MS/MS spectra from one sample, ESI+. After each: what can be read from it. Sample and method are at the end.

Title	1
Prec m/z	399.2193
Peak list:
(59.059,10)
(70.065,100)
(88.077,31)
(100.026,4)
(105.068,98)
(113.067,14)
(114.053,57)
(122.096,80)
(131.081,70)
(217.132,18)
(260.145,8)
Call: By mass alone: 88.077 C4H10NO+, 70.065 C4H8N+, 59.059 C2H7N2+. Possible markers: 70.065 (proline immonium). Retention time: 20.0 min.

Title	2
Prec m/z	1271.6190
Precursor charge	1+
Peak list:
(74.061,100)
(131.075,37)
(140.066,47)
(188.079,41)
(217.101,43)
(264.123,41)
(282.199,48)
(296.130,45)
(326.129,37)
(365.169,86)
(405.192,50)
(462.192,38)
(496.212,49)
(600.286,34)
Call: By mass alone: 74.061 C3H8NO+. Retention time: 21.1 min.

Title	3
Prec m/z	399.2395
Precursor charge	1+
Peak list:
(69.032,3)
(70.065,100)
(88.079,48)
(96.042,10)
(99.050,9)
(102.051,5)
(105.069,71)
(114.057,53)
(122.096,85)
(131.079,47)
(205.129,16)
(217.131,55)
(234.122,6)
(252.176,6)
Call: By mass alone: 122.096 C8H12N+, 70.065 C4H8N+. Possible markers: 70.065 (proline immonium). Retention time: 20.1 min.

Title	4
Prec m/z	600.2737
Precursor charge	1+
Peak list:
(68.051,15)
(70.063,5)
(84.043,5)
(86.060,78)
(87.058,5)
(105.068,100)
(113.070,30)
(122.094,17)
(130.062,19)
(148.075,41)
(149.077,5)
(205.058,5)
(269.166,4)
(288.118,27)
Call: By mass alone: 86.060 C4H8NO+, 68.051 C4H6N+. Retention time: 20.7 min.

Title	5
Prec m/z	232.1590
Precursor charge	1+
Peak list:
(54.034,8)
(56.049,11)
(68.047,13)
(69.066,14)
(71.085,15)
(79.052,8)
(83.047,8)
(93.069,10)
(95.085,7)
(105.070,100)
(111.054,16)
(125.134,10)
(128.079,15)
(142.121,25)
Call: By mass alone: 95.085 C7H11+, 71.085 C5H11+, 56.049 C3H6N+, 54.034 C3H4N+. Retention time: 20.2 min.

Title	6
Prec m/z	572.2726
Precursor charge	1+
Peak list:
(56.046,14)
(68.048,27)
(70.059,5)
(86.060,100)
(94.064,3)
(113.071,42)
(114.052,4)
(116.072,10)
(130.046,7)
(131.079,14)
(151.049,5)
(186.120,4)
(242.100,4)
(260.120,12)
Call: By mass alone: 113.071 C5H9N2O+, 86.060 C4H8NO+. Retention time: 20.6 min.

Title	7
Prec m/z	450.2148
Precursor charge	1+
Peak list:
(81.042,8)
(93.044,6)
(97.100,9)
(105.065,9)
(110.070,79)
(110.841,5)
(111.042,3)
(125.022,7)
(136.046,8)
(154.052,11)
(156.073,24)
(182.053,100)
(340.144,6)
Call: By mass alone: 97.100 C7H13+. Retention time: 20.7 min.

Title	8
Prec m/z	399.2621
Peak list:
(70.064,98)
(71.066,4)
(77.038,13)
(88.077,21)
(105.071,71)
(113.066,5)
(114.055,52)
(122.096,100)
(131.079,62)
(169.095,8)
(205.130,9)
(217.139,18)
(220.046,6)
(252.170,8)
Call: By mass alone: 131.079 C5H11N2O2+, 88.077 C4H10NO+, 70.064 C4H8N+. Possible markers: 70.064 (proline immonium). Retention time: 20.0 min.

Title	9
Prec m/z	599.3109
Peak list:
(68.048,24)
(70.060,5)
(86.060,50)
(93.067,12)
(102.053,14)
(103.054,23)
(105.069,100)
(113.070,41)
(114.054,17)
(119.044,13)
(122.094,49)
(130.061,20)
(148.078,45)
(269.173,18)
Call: By mass alone: 102.053 C4H8NO2+, 86.060 C4H8NO+. Retention time: 20.7 min.

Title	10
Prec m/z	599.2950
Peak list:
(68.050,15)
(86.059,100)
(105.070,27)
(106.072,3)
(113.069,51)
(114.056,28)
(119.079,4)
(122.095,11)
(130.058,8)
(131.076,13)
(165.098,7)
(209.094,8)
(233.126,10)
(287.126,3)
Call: By mass alone: 114.056 C5H8NO2+, 86.059 C4H8NO+, 68.050 C4H6N+. Retention time: 20.8 min.

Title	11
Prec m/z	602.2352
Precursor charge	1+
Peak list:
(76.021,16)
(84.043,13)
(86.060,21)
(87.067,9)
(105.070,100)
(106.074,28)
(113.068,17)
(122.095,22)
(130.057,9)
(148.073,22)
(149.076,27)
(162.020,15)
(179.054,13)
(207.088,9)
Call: By mass alone: 86.060 C4H8NO+. Retention time: 20.6 min.

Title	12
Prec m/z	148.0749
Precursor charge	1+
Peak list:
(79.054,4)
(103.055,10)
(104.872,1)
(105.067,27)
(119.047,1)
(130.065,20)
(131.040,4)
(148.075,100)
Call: The ion is C9H10NO+. Retention time: 20.4 min.
Assigned peaks: m/z 148.075 C9H10NO+ (precursor) | m/z 130.065 C9H8N+ (loss of H2O) | m/z 119.047 C8H7O+ (loss of CH3N) | m/z 103.055 C8H7+ (loss of CH3NO) | m/z 79.054 C6H7+ (loss of C3H3NO)

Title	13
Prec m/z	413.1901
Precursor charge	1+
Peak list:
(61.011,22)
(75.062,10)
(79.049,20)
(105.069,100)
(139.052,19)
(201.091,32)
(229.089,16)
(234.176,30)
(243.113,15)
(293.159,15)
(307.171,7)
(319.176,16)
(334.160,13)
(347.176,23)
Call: Candidate ion formulas, none certain: C23H29N2O3S+ 0.44. Retention time: 21.5 min.

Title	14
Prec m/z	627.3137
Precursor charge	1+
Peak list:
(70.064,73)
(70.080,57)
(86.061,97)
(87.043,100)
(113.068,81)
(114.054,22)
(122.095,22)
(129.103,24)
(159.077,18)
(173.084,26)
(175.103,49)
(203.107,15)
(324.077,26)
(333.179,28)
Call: By mass alone: 87.043 C4H7O2+, 86.061 C4H8NO+, 70.064 C4H8N+. Possible markers: 70.064 (proline immonium). Retention time: 20.5 min.

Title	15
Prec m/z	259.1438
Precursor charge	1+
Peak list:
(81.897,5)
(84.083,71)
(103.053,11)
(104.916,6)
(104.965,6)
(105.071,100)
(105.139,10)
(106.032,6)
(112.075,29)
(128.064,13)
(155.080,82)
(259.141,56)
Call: Likely formula C15H18N2O2 ([M+H]+, ion C15H19N2O2+). Retention time: 19.5 min.
Candidates for C15H18N2O2 [M+H]+, with the chance of each: Propoxate, CCCOC(=O)c1cncn1C(C)c1ccccc1 0.35 | CC(c1ccccc1)N1C(=O)C2CCCNC2C1=O 0.03 | something else 0.62
Assigned peaks: m/z 259.141 C15H19N2O2+ (precursor) | m/z 155.080 C7H11N2O2+ | m/z 112.075 C6H10NO+ | m/z 105.071 C8H9+ | m/z 103.053 C8H7+

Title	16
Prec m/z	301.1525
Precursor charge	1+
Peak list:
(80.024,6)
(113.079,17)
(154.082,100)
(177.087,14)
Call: Ion formula probably C15H22N2NaO3+. Retention time: 19.6 min.
Assigned peaks: m/z 177.087 C9H14NaO2+ | m/z 154.082 C6H13NNaO2+

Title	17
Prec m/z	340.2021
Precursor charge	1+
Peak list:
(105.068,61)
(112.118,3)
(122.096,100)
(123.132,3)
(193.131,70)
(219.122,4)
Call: Candidate ion formulas, none certain: C20H26N3O2+ 0.73. If right, neutral C20H25N3O2, [M+H]+. If C20H26N3O2+: fragment formulas: 193.131 C11H17N2O+, 122.096 C8H12N+, 105.068 C8H9+. Retention time: 21.2 min.

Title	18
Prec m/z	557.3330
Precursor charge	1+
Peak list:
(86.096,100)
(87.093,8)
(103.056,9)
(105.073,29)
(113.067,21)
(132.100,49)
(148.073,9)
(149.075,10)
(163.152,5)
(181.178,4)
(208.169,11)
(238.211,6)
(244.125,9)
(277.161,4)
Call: By mass alone: 87.093 C4H11N2+, 86.096 C5H12N+. Possible markers: 86.096 (leucine or isoleucine immonium). Retention time: 20.1 min.

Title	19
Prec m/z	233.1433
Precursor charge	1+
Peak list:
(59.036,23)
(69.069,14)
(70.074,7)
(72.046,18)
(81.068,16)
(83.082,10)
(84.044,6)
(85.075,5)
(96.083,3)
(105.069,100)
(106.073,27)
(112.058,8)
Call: By mass alone: 85.075 C4H9N2+, 72.046 C3H6NO+, 69.069 C5H9+. Retention time: 20.3 min.

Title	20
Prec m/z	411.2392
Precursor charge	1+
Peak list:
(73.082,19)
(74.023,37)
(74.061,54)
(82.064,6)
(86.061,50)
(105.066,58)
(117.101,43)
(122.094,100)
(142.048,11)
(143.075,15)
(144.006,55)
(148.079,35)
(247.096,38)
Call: By mass alone: 117.101 C5H13N2O+, 86.061 C4H8NO+, 74.061 C3H8NO+, 74.023 C2H4NO2+. Retention time: 21.5 min.

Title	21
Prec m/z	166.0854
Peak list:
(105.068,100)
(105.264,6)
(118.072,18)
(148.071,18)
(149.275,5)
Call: Ion formula probably C9H12NO2+. Retention time: 20.4 min.
Assigned peaks: m/z 105.068 C8H9+ (loss of CH3NO2)

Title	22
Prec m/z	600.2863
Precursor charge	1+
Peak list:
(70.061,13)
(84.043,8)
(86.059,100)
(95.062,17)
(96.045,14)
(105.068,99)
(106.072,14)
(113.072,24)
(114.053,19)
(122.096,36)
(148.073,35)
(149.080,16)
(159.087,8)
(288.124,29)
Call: By mass alone: 122.096 C8H12N+, 113.072 C5H9N2O+, 86.059 C4H8NO+. Retention time: 20.7 min.

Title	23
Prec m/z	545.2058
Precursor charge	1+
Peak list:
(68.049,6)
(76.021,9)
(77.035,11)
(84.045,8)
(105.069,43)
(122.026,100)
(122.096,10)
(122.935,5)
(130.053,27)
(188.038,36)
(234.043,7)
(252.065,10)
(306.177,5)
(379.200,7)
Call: By mass alone: 84.045 C4H6NO+. Candidate ion formulas, none certain: C26H33N4O7S+ 0.10. Retention time: 21.3 min.

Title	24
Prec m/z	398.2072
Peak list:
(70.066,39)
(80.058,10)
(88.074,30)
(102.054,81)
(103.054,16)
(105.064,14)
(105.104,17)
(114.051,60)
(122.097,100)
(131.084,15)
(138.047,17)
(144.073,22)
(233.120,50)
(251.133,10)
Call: By mass alone: 122.097 C8H12N+, 105.064 C3H9N2O2+, 102.054 C4H8NO2+, 88.074 C4H10NO+, 70.066 C4H8N+. Possible markers: 70.066 (proline immonium). Retention time: 20.1 min.

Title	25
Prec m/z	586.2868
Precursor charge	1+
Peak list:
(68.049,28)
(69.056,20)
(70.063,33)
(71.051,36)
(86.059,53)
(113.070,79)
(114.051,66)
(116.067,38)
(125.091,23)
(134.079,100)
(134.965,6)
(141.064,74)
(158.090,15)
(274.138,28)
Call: Likely formula C29H39N5O8 ([M+H]+, ion C29H40N5O8+). Retention time: 20.4 min.
Candidates for C29H39N5O8 [M+H]+, with the chance of each: CC(C)CC(NC(=O)C1Cc2cc(ccc2O)-c2ccc(O)c(c2)CC(N)C(=O)NC(CC(O)CN)C(=O)N1)C(=O)O (in silico) 0.14 | something else 0.86
Assigned peaks: m/z 274.138 C11H20N3O5+ | m/z 158.090 C6H12N3O2+ | m/z 134.079 C5H12NO3+ | m/z 113.070 C5H9N2O+ | m/z 86.059 C4H8NO+ | m/z 68.049 C4H6N+

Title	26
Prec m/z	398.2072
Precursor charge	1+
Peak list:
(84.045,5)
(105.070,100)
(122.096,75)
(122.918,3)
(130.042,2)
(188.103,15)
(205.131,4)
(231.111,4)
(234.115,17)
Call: Likely formula C22H27N3O4 ([M+H]+, ion C22H28N3O4+). A better scan would help confirm this. Retention time: 20.5 min.
Candidates for C22H27N3O4 [M+H]+, with the chance of each: NC(Cc1ccccc1)C(=O)NC(CCC(=O)O)C(=O)NCCc1ccccc1 (in silico) 0.13 | something else 0.87
Assigned peaks: m/z 231.111 C13H15N2O2+ | m/z 122.096 C8H12N+ | m/z 105.070 C8H9+ | m/z 84.045 C4H6NO+

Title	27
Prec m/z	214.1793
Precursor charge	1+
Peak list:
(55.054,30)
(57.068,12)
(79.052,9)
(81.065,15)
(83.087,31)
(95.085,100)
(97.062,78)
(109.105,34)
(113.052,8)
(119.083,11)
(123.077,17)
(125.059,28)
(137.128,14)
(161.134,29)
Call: The ion is C12H24NO2+. Much of the strong signal is not assigned to this ion. Retention time: 19.8 min.

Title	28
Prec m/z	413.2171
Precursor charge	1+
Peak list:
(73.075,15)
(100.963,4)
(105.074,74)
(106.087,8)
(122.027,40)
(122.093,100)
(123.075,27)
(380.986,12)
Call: By mass alone: 106.087 C4H12NO2+, 73.075 C3H9N2+. Retention time: 20.5 min.

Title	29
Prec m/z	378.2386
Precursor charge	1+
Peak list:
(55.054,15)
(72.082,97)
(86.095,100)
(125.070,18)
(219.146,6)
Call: Likely formula C20H31N3O4 ([M+H]+, ion C20H32N3O4+). Retention time: 21.4 min.
Candidates for C20H31N3O4 [M+H]+, with the chance of each: Val-Ile-Phe, CCC(C)C(NC(=O)C(N)C(C)C)C(=O)NC(Cc1ccccc1)C(=O)O 0.41 | Ile-Val-Phe, CCC(C)C(N)C(=O)NC(C(=O)NC(Cc1ccccc1)C(=O)O)C(C)C 0.23 | Leu-Val-Phe, CC(C)CC(N)C(=O)NC(C(=O)NC(Cc1ccccc1)C(=O)O)C(C)C 0.05 | Val-Leu-Phe, CC(C)CC(NC(=O)C(N)C(C)C)C(=O)NC(Cc1ccccc1)C(=O)O 0.04 | something else 0.27
Assigned peaks: m/z 219.146 C13H19N2O+ | m/z 125.070 C6H9N2O+ | m/z 86.095 C5H12N+ | m/z 55.054 C4H7+

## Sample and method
Organism or sample type: Streptomyces sp.
Acquired on: 6530A Q-TOF LC/MS
Latitude and longitude as deposited: 18.06 N, 89.48 W
Strain: KL118A
Project: Mexican Actinobacterial Isolates
MassIVE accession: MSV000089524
